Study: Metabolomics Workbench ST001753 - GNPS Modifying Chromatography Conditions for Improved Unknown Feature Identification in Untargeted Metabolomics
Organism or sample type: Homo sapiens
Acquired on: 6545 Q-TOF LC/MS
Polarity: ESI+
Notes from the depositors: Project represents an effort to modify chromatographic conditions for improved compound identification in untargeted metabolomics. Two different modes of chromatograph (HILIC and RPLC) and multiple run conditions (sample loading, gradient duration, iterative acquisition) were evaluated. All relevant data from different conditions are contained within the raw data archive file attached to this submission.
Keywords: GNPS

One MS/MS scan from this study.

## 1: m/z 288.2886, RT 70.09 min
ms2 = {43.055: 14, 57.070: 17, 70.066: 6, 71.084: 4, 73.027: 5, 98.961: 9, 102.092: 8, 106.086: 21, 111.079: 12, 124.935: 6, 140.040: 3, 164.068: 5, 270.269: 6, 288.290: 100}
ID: Ion formula C17H38NO2+; adduct and structure open.
Peak formulas, by exact mass: 43.055 C3H7+; 57.070 C4H9+; 70.066 C4H8N+; 71.084 C5H11+; 73.027 C3H5O2+; 102.092 C5H12NO+; 106.086 C4H12NO2+; 288.290 C17H38NO2+ precursor
Structure candidates for C17H34O2 [M+NH4]+, most likely first: Methyl hexadecanoate, CCCCCCCCCCCCCCCC(=O)OC, p=0.30; FA 17:0, CCCCCCCCCCCCCCCCC(=O)O, p=0.06; something else, p=0.64
